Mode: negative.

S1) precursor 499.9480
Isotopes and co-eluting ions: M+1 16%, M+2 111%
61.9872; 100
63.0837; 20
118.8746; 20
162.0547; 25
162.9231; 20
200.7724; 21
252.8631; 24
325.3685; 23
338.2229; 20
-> Reads as inorganic or metal-containing ion. Eluted at 7.0 min. Energy setting: 30.

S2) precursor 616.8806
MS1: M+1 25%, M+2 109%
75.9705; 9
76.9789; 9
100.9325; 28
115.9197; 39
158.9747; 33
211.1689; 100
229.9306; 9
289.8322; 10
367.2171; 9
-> Reads as inorganic or metal-containing ion. Eluted at 7.1 min. Energy setting: 30.

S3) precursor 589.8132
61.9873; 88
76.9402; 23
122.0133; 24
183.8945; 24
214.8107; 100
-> Reads as inorganic or metal-containing ion. Eluted at 7.1 min. Energy setting: 30.

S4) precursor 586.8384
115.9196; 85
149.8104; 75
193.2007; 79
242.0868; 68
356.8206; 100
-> Reads as inorganic or metal-containing ion. The spectrum may be mixed. Eluted at 7.1 min. Energy setting: 30.

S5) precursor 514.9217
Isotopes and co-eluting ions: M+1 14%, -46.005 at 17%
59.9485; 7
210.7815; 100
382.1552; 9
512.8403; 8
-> Reads as inorganic or metal-containing ion. Eluted at 7.1 min. Energy setting: 30.

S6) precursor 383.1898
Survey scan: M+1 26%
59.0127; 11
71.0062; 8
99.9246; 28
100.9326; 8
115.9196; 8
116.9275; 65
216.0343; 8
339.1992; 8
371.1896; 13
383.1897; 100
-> Likely iron adduct ion: FeC16H38NO3Cl-. Eluted at 7.1 min. Energy setting: 30.

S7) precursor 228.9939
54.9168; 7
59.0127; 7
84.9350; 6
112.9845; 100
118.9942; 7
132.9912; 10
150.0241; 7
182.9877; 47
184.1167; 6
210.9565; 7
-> Composition C4H3F6O4-; not identified further. Likely class: Organooxygen compounds. A better scan would help confirm this. Eluted at 7.1 min. Energy setting: 30.
Annotated peaks: m/z 112.9845 C2F3O2-; m/z 118.9942 C4HF2O2-; m/z 132.9912 C2HF4O2-; m/z 182.9877 C3HF6O2-

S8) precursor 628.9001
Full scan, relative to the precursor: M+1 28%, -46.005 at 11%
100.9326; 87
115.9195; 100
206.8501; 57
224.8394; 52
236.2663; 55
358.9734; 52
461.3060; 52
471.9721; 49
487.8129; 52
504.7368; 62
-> Reads as inorganic or metal-containing ion. Eluted at 7.1 min. Energy setting: 30.

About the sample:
Acquired on: Thermo Q Exactive HF-X Orbitrap
Study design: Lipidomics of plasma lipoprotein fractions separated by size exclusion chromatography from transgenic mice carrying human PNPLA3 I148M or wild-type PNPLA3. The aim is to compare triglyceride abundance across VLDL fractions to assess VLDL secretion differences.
Run type: pooled QC
Method: reversed phase C30, polarity switching
Sample: sample source: Plasma VLDL Fraction; chromatography: Reversed phase; Thermo Accucore C30 (150 x 2.1 mm, 2.6 µm); sec fraction: QC Pool
Data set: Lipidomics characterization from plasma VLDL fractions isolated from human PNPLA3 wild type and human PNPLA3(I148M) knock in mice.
